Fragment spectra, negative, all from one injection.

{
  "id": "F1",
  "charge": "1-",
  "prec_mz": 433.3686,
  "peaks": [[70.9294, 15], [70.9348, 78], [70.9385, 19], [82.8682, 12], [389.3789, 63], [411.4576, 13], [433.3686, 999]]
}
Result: Ion formula probably C28H49O3-. This scan alone may not settle the call. Eluted at 30.1 min. Collision energy 21.5.

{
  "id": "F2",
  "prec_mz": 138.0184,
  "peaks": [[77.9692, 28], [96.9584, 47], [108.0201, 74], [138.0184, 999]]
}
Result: Likely inorganic or metal-containing ion. This scan alone may not settle the call. Eluted at 30.1 min. Collision energy 21.5.

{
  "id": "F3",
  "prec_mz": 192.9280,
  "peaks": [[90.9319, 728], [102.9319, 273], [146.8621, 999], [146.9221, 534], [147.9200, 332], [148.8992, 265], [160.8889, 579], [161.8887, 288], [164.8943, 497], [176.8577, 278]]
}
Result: Likely inorganic or metal-containing ion. Eluted at 30.1 min. Collision energy 21.5.

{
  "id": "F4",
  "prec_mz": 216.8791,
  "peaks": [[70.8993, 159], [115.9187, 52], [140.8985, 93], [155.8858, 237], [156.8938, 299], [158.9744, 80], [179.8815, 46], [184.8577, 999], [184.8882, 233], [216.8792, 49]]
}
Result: Likely inorganic or metal-containing ion. The spectrum may be mixed. Eluted at 30.1 min. Collision energy 21.5.

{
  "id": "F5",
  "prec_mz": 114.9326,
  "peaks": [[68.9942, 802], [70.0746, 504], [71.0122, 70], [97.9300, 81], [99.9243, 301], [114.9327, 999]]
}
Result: Likely inorganic or metal-containing ion. This scan alone may not settle the call. The spectrum may be mixed. Eluted at 30.1 min. Collision energy 21.5.

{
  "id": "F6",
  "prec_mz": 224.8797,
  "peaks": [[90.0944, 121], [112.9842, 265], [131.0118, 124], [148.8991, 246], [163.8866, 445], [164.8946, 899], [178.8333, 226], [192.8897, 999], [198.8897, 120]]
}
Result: Likely inorganic or metal-containing ion. Eluted at 30.1 min. Collision energy 21.5.

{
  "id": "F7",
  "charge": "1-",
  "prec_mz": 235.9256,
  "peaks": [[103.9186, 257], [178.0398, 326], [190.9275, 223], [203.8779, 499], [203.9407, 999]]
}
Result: Likely inorganic or metal-containing ion. Eluted at 30.1 min. Collision energy 21.5.

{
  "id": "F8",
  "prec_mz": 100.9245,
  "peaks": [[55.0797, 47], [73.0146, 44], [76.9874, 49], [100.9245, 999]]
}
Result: Likely inorganic or metal-containing ion. This scan alone may not settle the call. The spectrum may be mixed. Eluted at 30.1 min. Collision energy 21.5.

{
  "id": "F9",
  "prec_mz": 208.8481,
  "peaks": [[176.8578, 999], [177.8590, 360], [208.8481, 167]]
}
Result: Likely inorganic or metal-containing ion. Eluted at 30.1 min. Collision energy 21.5.

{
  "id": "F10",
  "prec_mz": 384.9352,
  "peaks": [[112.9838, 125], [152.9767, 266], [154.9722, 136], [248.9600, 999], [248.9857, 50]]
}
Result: Likely inorganic or metal-containing ion. Eluted at 30.1 min. Collision energy 21.5.

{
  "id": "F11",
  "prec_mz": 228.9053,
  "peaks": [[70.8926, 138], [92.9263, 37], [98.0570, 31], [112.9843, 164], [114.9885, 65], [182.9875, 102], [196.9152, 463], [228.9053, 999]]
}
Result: Likely inorganic or metal-containing ion. Eluted at 30.1 min. Collision energy 21.5.

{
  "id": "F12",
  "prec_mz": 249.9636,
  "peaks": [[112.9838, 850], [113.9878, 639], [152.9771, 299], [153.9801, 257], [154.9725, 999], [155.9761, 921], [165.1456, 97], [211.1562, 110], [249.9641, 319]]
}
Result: Likely inorganic or metal-containing ion. Eluted at 30.1 min. Collision energy 21.5.

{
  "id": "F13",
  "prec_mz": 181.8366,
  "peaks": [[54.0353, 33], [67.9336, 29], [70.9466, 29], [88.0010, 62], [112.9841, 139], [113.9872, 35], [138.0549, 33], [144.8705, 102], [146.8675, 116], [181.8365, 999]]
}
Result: Likely inorganic or metal-containing ion. Eluted at 30.1 min. Collision energy 21.5.

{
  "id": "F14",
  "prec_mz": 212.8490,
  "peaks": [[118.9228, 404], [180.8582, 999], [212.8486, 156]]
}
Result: Likely inorganic or metal-containing ion. The spectrum may be mixed. Eluted at 30.1 min. Collision energy 21.5.

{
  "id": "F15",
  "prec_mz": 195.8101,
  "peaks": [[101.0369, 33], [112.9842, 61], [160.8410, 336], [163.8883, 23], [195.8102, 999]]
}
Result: Likely inorganic or metal-containing ion. Eluted at 30.1 min. Collision energy 21.5.

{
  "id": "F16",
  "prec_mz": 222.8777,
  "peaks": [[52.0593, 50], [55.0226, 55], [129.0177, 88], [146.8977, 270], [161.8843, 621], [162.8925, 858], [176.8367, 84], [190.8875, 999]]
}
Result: Likely inorganic or metal-containing ion. Eluted at 30.1 min. Collision energy 21.5.

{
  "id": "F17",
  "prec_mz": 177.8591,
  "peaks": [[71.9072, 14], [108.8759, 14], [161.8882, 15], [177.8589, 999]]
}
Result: Likely inorganic or metal-containing ion. This scan alone may not settle the call. Eluted at 30.1 min. Collision energy 21.5.

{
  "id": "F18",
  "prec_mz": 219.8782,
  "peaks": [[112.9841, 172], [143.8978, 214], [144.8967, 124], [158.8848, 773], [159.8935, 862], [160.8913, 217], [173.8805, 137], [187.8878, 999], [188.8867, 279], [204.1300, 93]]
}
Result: Likely inorganic or metal-containing ion. Eluted at 30.1 min. Collision energy 21.5.

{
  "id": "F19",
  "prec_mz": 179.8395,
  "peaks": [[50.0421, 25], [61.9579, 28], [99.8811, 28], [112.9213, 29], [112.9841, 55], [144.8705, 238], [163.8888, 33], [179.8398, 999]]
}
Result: Likely inorganic or metal-containing ion. Eluted at 30.1 min. Collision energy 21.5.

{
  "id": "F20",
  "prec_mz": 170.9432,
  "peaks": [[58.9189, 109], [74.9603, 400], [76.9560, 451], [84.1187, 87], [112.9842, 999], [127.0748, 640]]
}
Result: Likely inorganic or metal-containing ion. The spectrum may be mixed. Eluted at 30.1 min. Collision energy 21.5.

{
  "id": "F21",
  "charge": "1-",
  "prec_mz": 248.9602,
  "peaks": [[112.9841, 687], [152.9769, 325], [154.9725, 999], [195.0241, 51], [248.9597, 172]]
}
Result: Likely inorganic or metal-containing ion. Eluted at 30.1 min. Collision energy 21.5.

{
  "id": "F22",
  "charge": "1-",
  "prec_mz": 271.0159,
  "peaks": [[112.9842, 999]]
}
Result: Likely inorganic or metal-containing ion. Eluted at 30.1 min. Collision energy 21.5.

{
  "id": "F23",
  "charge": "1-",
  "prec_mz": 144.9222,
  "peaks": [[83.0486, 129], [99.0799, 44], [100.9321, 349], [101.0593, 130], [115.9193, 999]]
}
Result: Likely inorganic or metal-containing ion. Eluted at 30.1 min. Collision energy 21.5.

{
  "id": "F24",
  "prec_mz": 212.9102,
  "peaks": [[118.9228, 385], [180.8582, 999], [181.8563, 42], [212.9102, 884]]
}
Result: Likely inorganic or metal-containing ion. Eluted at 30.1 min. Collision energy 21.5.

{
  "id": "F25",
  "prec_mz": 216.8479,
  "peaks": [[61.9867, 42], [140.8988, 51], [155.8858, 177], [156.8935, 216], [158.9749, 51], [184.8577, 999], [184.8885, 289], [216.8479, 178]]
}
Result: Likely inorganic or metal-containing ion. The spectrum may be mixed. Eluted at 30.1 min. Collision energy 21.5.

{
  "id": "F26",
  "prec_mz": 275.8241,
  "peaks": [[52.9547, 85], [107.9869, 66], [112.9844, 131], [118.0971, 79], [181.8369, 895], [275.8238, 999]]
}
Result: Likely inorganic or metal-containing ion. Eluted at 30.1 min. Collision energy 21.5.

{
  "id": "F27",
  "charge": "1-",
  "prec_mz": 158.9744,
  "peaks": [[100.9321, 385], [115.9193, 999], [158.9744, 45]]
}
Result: Likely inorganic or metal-containing ion. Eluted at 30.2 min. Collision energy 21.5.

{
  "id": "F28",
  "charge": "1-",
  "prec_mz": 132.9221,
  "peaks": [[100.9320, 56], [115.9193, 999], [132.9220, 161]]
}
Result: Likely inorganic or metal-containing ion. This scan alone may not settle the call. Eluted at 30.2 min. Collision energy 21.5.

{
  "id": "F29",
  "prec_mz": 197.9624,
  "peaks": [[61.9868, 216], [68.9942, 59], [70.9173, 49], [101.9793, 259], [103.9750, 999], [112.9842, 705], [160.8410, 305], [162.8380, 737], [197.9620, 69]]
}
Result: Likely inorganic or metal-containing ion. The spectrum may be mixed. Eluted at 30.2 min. Collision energy 21.5.

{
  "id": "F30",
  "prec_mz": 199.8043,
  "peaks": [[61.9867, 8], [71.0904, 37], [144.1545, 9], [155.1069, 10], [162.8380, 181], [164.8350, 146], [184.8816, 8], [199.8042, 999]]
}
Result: Likely inorganic or metal-containing ion. This scan alone may not settle the call. Eluted at 30.2 min. Collision energy 21.5.

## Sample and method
Sample origin: Solanum lycopersicum
MS platform: Thermo Q Exactive Plus Orbitrap
Sample: treatment: hypoxia (48 h waterlogging); strain: Moneymaker; method: C30 reversed phase, negative mode; extract: isopropanol/chloroform/methanol lipid extraction; material: roots; chromatography: Reversed phase; Thermo Accucore C30 (150 x 2.1mm,2.6um)
Study: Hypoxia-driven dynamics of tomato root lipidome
